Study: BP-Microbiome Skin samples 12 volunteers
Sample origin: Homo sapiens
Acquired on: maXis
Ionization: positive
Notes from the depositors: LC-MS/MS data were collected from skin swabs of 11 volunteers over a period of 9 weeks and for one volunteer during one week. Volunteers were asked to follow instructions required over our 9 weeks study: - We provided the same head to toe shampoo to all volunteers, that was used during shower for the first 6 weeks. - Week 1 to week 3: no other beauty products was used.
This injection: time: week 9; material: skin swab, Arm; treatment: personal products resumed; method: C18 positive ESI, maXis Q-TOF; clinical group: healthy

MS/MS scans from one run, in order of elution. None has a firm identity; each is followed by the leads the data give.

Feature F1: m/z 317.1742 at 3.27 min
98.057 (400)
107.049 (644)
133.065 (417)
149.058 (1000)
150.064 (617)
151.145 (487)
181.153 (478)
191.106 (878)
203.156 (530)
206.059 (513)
Tentative composition C19H25O4+. This scan alone may not settle the call. Much of the strong signal is not assigned to this ion.

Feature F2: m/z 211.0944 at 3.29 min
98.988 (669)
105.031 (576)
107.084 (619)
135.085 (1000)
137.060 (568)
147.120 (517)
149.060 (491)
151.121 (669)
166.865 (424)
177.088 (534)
Composition C9H16NaO4+; not identified further. This ion alone may not settle the call. Much of the strong signal is not assigned to this ion.

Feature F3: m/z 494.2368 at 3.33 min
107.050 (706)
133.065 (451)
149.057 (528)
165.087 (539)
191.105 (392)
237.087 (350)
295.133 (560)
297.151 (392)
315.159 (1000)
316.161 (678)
Assigned ions: 316.161 C11H26NO9+, 315.159 C19H23O4+, 191.105 C12H15O2+, 133.065 C9H9O+, 107.050 C7H7O+. Tentative composition C25H36NO9+.

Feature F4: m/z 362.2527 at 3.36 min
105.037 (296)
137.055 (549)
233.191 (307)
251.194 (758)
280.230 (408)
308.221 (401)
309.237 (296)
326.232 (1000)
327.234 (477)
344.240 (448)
Precursor loses H2O to 344.240, 2 H2O to 326.232, 3 H2O to 308.221. Tentative composition C18H36NO6+. This scan alone may not settle the call. Much of the strong signal is not assigned to this ion.

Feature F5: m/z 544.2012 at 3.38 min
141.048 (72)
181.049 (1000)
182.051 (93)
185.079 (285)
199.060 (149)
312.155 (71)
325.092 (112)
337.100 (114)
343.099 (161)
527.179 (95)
C24H34NO13+; most likely C24H30O13 as [M+NH4]+. No structure assigned.
Possible structures for C24H30O13 [M+NH4]+ (probability): COc1cc(C(=O)OCC2OC(Oc3cc(OC)c(OC)c(OC)c3)C(O)C(O)C2O)cc(OC)c1O, p=20%; other, p=80%

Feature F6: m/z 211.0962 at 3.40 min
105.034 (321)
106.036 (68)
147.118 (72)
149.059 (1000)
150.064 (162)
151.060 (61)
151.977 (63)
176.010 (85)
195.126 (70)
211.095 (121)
[M+H]+ of C11H14O4, probably 2-(2-Hydroxyethoxy)ethyl benzoate, O=C(OCCOCCO)c1ccccc1. Class: Benzene and substituted derivatives. This scan alone may not settle the call.
Possible structures for C11H14O4 [M+H]+ (probability): 2-(2-Hydroxyethoxy)ethyl benzoate, O=C(OCCOCCO)c1ccccc1, p=77%; other, p=23%

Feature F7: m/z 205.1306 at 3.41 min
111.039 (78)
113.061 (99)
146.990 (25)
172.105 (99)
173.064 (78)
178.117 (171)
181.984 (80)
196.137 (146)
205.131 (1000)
Tentative composition C10H18N2NaO+. This scan alone may not settle the call.

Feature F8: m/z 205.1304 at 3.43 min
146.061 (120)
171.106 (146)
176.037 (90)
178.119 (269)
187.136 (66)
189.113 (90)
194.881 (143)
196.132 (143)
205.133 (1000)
Precursor loses HCN to 178.119. Tentative composition C10H18N2NaO+. This scan alone may not settle the call.

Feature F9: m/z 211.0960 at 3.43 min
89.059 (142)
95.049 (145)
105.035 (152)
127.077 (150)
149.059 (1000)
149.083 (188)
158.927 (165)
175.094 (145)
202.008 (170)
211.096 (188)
[M+H]+ of C11H14O4; best candidate, uncertain: 2-(2-Hydroxyethoxy)ethyl benzoate, O=C(OCCOCCO)c1ccccc1. Class: Benzene and substituted derivatives. This scan alone may not settle the call.
Possible structures for C11H14O4 [M+H]+ (probability): 2-(2-Hydroxyethoxy)ethyl benzoate, O=C(OCCOCCO)c1ccccc1, p=58%; other, p=42%

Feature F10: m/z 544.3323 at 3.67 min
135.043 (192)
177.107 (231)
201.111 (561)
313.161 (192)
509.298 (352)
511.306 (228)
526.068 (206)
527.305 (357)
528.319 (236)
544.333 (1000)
Precursor loses NH3 to 527.305, H2O + NH3 to 509.298.

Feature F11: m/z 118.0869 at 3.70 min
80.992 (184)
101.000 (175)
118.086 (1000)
Composition C5H12NO2+; not identified further. This scan alone may not settle the call.

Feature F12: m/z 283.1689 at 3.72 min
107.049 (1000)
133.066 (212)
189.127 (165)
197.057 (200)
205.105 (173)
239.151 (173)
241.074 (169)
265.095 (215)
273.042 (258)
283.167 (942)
Tentative composition C19H23O2+. This scan alone may not settle the call.

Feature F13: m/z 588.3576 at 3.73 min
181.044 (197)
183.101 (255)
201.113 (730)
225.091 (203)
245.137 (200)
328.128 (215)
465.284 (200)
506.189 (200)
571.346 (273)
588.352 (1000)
Unassigned.

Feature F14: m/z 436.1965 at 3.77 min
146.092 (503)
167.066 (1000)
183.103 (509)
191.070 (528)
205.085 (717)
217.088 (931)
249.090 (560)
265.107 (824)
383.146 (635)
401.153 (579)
Fragment formulas: 383.146 C22H23O6+, 265.107 C14H17O5+, 205.085 C12H13O3+, 191.070 C11H11O3+. Tentative composition C22H30NO8+.

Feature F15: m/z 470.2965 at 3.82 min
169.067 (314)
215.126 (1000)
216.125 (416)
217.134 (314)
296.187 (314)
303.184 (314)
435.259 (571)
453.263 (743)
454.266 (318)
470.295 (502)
Precursor loses H2O + NH3 to 435.259.

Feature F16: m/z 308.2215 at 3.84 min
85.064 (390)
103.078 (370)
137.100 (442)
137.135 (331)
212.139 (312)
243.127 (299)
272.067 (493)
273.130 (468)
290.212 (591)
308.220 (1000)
Precursor loses H2O to 290.212. Tentative composition C18H30NO3+. Much of the strong signal is not assigned to this ion.

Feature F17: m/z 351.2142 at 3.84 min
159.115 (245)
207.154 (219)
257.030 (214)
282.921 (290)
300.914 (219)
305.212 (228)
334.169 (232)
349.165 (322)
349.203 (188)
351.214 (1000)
Tentative composition C20H31O5+. This scan alone may not settle the call. Much of the strong signal is not assigned to this ion.

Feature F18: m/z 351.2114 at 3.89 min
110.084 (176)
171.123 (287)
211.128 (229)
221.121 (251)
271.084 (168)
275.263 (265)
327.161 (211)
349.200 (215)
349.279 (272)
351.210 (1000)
Tentative composition C18H32NaO5+. This ion alone may not settle the call. Much of the strong signal is not assigned to this ion.

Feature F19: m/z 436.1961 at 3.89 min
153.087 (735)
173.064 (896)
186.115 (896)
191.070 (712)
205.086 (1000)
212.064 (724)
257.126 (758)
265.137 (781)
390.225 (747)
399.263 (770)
Tentative composition C22H30NO8+. This scan alone may not settle the call. Much of the strong signal is not assigned to this ion.

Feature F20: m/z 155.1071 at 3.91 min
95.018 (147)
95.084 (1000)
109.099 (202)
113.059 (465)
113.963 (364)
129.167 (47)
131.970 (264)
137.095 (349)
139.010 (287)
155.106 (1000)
Precursor loses H2O to 137.095, C3H6 to 113.059. C9H15O2+; most likely C9H14O2 as [M+H]+. No structure assigned.
Possible structures for C9H14O2 [M+H]+ (probability): 5-methyl-1-oxaspiro[3.5]nonan-2-one, CC1CCCCC12CC(=O)O2, p=16%; 5-pentyl-3H-furan-2-one, CCCCCC1=CCC(=O)O1, p=13%; other, p=71%

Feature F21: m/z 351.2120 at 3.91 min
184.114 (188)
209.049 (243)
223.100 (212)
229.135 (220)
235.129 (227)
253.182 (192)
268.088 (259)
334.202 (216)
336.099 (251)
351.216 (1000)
Tentative composition C18H32NaO5+. This ion alone may not settle the call.

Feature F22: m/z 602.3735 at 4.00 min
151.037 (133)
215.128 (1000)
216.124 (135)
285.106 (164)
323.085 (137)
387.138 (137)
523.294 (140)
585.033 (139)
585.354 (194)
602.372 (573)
C27H56NO13+; most likely C27H52O13 as [M+NH4]+. No structure assigned. This scan alone may not settle the call.
Possible structures for C27H52O13 [M+NH4]+ (probability): O=C(O)CCCCCCCC(=O)OCCOCCOCCOCCOCCOCCOCCOCCOCCO (in silico), p=17%; other, p=83%

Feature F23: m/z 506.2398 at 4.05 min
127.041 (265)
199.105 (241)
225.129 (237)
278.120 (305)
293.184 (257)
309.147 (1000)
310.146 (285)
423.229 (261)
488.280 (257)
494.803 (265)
No confident match or formula.

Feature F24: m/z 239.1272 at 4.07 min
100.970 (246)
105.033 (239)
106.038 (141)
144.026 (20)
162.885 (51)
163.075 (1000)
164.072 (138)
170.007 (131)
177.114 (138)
C13H19O4+; most likely C13H18O4 as [M+H]+. No structure assigned. Class: Benzene and substituted derivatives. This scan alone may not settle the call.
Possible structures for C13H18O4 [M+H]+ (probability): 1-(2-hydroxypropoxy)propan-2-yl benzoate, CC(O)COCC(C)OC(=O)c1ccccc1, p=30%; 3-(3-hydroxypropoxy)propyl benzoate, O=C(OCCCOCCCO)c1ccccc1, p=11%; 2-(2-hydroxypropoxy)propyl benzoate, CC(O)COC(C)COC(=O)c1ccccc1, p=5%; 1-(1-hydroxypropan-2-yloxy)propan-2-yl benzoate, CC(CO)OCC(C)OC(=O)c1ccccc1, p=5%; 2-(1-hydroxypropan-2-yloxy)propyl benzoate, CC(CO)OC(C)COC(=O)c1ccccc1, p=3%; other, p=46%

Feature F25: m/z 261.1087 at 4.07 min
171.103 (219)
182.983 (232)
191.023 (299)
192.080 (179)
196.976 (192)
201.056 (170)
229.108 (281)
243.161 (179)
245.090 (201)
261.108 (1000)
Tentative composition C13H18NaO4+. This scan alone may not settle the call. Much of the strong signal is not assigned to this ion.

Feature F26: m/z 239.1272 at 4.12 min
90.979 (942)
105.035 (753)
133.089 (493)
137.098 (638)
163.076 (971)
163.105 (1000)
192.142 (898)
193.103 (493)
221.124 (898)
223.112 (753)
Tentative composition C13H19O4+. This scan alone may not settle the call. Much of the strong signal is not assigned to this ion.

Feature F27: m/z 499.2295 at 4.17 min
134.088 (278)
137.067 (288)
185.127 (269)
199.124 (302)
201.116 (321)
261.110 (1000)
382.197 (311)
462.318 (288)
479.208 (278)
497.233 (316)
Composition C26H36NaO8+; not identified further. This ion alone may not settle the call. Much of the strong signal is not assigned to this ion.

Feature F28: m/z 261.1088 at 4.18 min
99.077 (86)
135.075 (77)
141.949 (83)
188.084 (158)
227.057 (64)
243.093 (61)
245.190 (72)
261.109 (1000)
Tentative composition C13H18NaO4+. This scan alone may not settle the call.

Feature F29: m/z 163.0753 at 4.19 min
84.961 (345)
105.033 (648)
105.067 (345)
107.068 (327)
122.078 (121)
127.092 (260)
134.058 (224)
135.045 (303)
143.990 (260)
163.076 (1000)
Tentative composition C10H11O2+.

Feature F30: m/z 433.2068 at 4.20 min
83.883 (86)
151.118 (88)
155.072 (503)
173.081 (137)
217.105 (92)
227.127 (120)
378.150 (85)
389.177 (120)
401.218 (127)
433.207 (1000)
Composition C20H33O10+; not identified further. This scan alone may not settle the call.

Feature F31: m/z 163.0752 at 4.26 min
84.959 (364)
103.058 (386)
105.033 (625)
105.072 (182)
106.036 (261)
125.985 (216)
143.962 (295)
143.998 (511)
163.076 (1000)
C10H11O2+; most likely C10H10O2 as [M+H]+. No structure assigned.

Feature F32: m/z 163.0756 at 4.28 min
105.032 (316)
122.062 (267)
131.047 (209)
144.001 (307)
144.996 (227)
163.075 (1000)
Tentative composition C10H11O2+. This scan alone may not settle the call.

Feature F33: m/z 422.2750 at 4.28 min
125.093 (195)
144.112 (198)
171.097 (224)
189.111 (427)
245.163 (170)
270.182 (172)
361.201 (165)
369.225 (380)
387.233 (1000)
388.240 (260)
Composition C20H40NO8+; not identified further. This scan alone may not settle the call. Much of the strong signal is not assigned to this ion.

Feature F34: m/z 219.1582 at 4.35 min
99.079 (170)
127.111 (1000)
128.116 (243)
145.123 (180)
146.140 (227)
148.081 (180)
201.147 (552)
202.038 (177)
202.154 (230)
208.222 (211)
Precursor loses H2O to 201.147. Probably MG 8:0, C11H22O4, as [M+H]+. This scan alone may not settle the call.
